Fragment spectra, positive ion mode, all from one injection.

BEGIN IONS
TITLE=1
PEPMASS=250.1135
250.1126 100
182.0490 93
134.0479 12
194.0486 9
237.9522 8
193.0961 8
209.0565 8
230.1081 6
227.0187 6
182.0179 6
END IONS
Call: Best ion formula, uncertain: C11H16N5S+. A better scan would help confirm this. Retention time: 4.0 min.

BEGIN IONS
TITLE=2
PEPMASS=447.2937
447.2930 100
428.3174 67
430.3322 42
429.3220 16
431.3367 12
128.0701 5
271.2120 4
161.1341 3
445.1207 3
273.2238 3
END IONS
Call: Best ion formula, uncertain: C21H44NaO8+. Another ion of the same compound would help confirm this. Some main peaks are unassigned, so the spectrum may be mixed. Retention time: 4.1 min.

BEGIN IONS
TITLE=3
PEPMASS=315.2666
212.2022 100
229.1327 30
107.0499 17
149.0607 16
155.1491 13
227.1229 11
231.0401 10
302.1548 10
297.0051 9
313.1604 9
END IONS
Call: Best ion formula, uncertain: C17H35N2O3+. A better scan would help confirm this. Retention time: 4.1 min.
Fragment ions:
  107.0499 C7H7O+
  149.0607 C9H9O2+
  212.2022 C13H26NO+
Structure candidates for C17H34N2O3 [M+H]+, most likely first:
  38% 2-[3-(decanoylamino)propyl-dimethylazaniumyl]acetate, CCCCCCCCCC(=O)NCCC[N+](C)(C)CC(=O)[O-]
  62% none of these

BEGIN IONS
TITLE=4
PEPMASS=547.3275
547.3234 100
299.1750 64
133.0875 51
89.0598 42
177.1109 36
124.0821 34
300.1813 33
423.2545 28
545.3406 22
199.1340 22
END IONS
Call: Fragments with one fitting formula: 133.0875 C6H13O3+, 89.0598 C4H9O2+. No formula scored well. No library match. Retention time: 4.1 min.

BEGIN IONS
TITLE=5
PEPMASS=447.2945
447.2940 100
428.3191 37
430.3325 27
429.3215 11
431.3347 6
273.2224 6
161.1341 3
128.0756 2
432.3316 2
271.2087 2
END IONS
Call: Best ion formula, uncertain: C21H44NaO8+. Another ion of the same compound would help confirm this. Retention time: 4.1 min.

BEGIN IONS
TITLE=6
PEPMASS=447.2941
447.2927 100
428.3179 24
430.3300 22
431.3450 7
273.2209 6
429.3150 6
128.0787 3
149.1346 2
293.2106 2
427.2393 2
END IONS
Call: Best ion formula, uncertain: C21H44NaO8+. Another ion of the same compound would help confirm this. Retention time: 4.1 min.

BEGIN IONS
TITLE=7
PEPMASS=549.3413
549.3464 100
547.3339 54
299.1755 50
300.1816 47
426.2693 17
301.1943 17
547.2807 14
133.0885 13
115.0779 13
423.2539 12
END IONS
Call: Best ion formula, uncertain: C32H45N4O4+. A better scan would help confirm this. Retention time: 4.1 min.

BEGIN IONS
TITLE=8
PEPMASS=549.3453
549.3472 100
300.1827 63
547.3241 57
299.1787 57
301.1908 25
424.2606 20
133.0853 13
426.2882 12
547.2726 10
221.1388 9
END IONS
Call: Ion formula C32H45N4O4+; adduct and structure open. A better scan would help confirm this. Retention time: 4.1 min.

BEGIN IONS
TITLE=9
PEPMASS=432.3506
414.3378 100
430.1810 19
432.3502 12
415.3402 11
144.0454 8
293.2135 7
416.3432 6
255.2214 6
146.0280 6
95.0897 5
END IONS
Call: Best ion formula, uncertain: C27H46NO3+. A better scan would help confirm this. Retention time: 4.1 min.
Fragment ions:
  144.0454 C9H6NO+
  293.2135 C18H29O3+
  414.3378 C27H44NO2+
  432.3502 C27H46NO3+ (precursor)

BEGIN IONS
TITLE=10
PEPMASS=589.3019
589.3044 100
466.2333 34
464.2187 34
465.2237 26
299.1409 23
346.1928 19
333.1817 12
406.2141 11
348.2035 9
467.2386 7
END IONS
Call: Ion C33H41N4O6+, likely [M+H]+ of C33H40N4O6; structure open. Likely class: Tetrapyrroles and derivatives. Retention time: 4.1 min.
Fragment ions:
  299.1409 C17H19N2O3+
  333.1817 C18H25N2O4+
  346.1928 C22H24N3O+
  406.2141 C24H28N3O3+
  464.2187 C26H30N3O5+
  589.3044 C33H41N4O6+ (precursor)
Structure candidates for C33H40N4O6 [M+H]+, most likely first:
  12% CC=C1C(=CC2=NC(=Cc3[nH]c(CC4NC(=O)C(CC)=C4C)c(C)c3CCC(=O)O)C(CCC(=O)O)=C2C)NC(=O)C1C (in silico)
  88% none of these

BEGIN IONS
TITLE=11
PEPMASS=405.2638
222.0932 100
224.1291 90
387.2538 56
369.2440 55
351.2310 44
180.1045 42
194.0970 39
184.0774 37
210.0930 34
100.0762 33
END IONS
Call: Ion formula C24H37O5+; adduct and structure open. A better scan would help confirm this. Some main peaks are unassigned, so the spectrum may be mixed. Retention time: 4.1 min.

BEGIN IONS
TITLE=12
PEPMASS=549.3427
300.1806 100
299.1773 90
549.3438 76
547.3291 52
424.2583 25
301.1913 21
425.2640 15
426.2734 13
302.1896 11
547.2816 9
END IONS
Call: Ion C32H45N4O4+, likely [M+H]+ of C32H44N4O4; structure open. A better scan would help confirm this. Retention time: 4.1 min.
Fragment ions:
  299.1773 C18H23N2O2+
  300.1806 C13H24N4O4+•
  301.1913 C18H25N2O2+
  549.3438 C32H45N4O4+ (precursor)

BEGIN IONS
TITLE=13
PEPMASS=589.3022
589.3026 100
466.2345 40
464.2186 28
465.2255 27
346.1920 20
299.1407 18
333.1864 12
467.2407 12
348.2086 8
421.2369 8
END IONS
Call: Ion C33H41N4O6+, likely [M+H]+ of C33H40N4O6; structure open. Likely class: Tetrapyrroles and derivatives. Retention time: 4.1 min.
Fragment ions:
  299.1407 C17H19N2O3+
  333.1864 C23H25O2+
  346.1920 C22H24N3O+
  348.2086 C22H26N3O+
  421.2369 C22H33N2O6+
  464.2186 C26H30N3O5+
  466.2345 C26H32N3O5+
  589.3026 C33H41N4O6+ (precursor)
Structure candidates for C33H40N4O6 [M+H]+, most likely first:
  13% CC=C1C(=CC2=NC(=Cc3[nH]c(CC4NC(=O)C(CC)=C4C)c(C)c3CCC(=O)O)C(CCC(=O)O)=C2C)NC(=O)C1C (in silico)
  87% none of these

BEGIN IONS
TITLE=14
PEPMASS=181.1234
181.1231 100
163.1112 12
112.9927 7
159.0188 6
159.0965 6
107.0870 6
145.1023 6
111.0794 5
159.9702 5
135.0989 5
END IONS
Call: Ion formula C11H17O2+; adduct and structure open. A better scan would help confirm this. Retention time: 4.1 min.

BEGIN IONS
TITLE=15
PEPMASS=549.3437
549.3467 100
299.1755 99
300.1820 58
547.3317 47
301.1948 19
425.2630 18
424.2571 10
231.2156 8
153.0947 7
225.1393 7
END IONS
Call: Ion formula C32H45N4O4+; adduct and structure open. A better scan would help confirm this. Retention time: 4.1 min.

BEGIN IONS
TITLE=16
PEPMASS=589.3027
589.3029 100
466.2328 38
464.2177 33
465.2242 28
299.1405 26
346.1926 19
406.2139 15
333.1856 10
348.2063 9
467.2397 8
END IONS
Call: Ion C33H41N4O6+, likely [M+H]+ of C33H40N4O6; structure open. Retention time: 4.2 min.

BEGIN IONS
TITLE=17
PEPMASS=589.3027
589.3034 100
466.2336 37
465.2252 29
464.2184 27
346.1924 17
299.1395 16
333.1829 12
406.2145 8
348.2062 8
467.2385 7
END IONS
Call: Ion C33H41N4O6+, likely [M+H]+ of C33H40N4O6; structure open. Likely class: Tetrapyrroles and derivatives. Retention time: 4.2 min.
Fragment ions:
  299.1395 C17H19N2O3+
  333.1829 C18H25N2O4+
  346.1924 C22H24N3O+
  348.2062 C19H28N2O4+•
  406.2145 C24H28N3O3+
  464.2184 C26H30N3O5+
  589.3034 C33H41N4O6+ (precursor)
Structure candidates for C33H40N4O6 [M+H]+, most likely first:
  13% CC=C1C(=CC2=NC(=Cc3[nH]c(CC4NC(=O)C(CC)=C4C)c(C)c3CCC(=O)O)C(CCC(=O)O)=C2C)NC(=O)C1C (in silico)
  87% none of these

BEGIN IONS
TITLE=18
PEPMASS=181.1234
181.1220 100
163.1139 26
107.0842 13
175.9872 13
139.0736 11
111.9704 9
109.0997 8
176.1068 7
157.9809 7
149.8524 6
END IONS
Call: Best ion formula, uncertain: C11H17O2+. Retention time: 4.2 min.

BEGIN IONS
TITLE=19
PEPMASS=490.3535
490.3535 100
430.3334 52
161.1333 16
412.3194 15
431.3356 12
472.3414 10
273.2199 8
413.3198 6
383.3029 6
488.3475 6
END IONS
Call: Ion C29H48NO5+, likely [M+H]+ of C29H47NO5; structure open. Likely class: Steroids and steroid derivatives. A better scan would help confirm this. Retention time: 4.2 min.
Fragment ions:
  161.1333 C12H17+
  430.3334 C27H44NO3+
  490.3535 C29H48NO5+ (precursor)

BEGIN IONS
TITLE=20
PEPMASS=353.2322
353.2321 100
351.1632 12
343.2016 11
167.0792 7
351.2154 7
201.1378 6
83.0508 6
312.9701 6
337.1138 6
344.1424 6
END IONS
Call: Best ion formula, uncertain: C20H33O5+. A better scan would help confirm this. Retention time: 4.2 min.

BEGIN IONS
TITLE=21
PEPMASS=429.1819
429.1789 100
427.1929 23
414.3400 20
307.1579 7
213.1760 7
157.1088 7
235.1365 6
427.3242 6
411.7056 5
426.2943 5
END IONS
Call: Fragments with one fitting formula: 157.1088 C6H13N4O+. No formula scored well. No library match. Retention time: 4.2 min.

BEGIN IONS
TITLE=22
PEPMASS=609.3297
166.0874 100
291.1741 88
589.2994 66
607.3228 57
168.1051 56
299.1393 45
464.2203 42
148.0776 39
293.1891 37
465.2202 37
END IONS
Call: Ion C33H45N4O7+, likely [M+H]+ of C33H44N4O7; structure open. Likely class: Tetrapyrroles and derivatives. A better scan would help confirm this. Retention time: 4.2 min.
Fragment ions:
  166.0874 C9H12NO2+
  291.1741 C19H21N3+•
  293.1891 C16H25N2O3+
  299.1393 C17H19N2O3+
  464.2203 C26H30N3O5+
  465.2202 C30H29N2O3+
Structure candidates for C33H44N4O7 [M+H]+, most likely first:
  25% CCC1=C(C)C(Cc2[nH]c(Cc3[nH]c(CC4NC(=O)C(C)=C4CCO)c(C)c3CCC(=O)O)c(CCC(=O)O)c2C)NC1=O
  3% CC=C1C(=O)NC(Cc2[nH]c(Cc3[nH]c(=CC4NC(=O)C(C)C4CC)c(=CO)c3CCC(=O)O)c(CCC(=O)O)c2C)C1C
  3% CCC1C(=O)NC(Cc2[nH]c(Cc3[nH]c(C=C4NC(=O)C(C)C4CC)c(C)c3CCC(=O)O)c(CCC(=O)O)c2C)C1=CO
  69% none of these

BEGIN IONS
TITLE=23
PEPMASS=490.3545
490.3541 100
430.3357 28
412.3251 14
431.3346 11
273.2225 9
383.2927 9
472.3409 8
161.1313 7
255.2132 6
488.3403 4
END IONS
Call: Ion C29H48NO5+, likely [M+H]+ of C29H47NO5; structure open. Likely class: Steroids and steroid derivatives. A better scan would help confirm this. Retention time: 4.2 min.
Fragment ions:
  255.2132 C19H27+
  273.2225 C19H29O+
  412.3251 C27H42NO2+
  430.3357 C27H44NO3+
  490.3541 C29H48NO5+ (precursor)

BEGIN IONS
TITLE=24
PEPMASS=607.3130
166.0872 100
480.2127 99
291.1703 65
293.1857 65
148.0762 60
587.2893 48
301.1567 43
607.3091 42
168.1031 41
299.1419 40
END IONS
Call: Best ion formula, uncertain: C33H43N4O7+. A better scan would help confirm this. Retention time: 4.2 min.
Fragment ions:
  148.0762 C9H10NO+
  166.0872 C9H12NO2+
  168.1031 C9H14NO2+
  299.1419 C17H19N2O3+
  301.1567 C17H21N2O3+
  607.3091 C33H43N4O7+ (precursor)

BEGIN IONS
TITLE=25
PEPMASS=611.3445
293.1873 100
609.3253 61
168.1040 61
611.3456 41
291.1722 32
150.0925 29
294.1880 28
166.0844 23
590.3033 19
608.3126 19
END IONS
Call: Best ion formula, uncertain: C33H47N4O7+. A better scan would help confirm this. Retention time: 4.2 min.

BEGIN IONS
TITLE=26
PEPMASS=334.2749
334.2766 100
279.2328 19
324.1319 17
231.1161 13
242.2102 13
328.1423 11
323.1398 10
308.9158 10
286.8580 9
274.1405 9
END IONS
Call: Ion formula C21H36NO2+; adduct and structure open. Retention time: 4.3 min.

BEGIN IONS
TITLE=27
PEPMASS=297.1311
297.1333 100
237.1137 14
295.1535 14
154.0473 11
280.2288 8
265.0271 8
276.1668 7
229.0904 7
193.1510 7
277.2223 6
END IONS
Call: Best ion formula, uncertain: C13H22NaO6+. A better scan would help confirm this. Retention time: 4.3 min.

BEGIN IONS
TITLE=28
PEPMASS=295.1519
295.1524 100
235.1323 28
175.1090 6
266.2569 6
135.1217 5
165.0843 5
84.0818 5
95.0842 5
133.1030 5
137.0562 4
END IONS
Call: Precursor loses C2H4O2 to 235.1323. Fragments with one fitting formula: 84.0818 C5H10N+. No formula scored well. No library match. Retention time: 4.3 min.

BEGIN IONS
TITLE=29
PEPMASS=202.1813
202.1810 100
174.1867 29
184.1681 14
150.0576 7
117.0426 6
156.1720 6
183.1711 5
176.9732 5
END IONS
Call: Ion formula C11H24NO2+; adduct and structure open. A better scan would help confirm this. Retention time: 4.4 min.

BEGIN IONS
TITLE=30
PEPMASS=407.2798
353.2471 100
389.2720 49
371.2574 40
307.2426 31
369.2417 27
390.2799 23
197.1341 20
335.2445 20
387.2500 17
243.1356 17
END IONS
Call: Ion formula C24H39O5+; adduct and structure open. A better scan would help confirm this. Retention time: 4.4 min.

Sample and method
Source: Homo sapiens
Instrument: maXis
Study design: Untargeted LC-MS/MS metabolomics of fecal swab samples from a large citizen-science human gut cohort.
Clinical group: healthy
Material: feces
Extract: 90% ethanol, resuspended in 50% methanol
Data set: AmericanGut3K dataset
Tags: Fecal
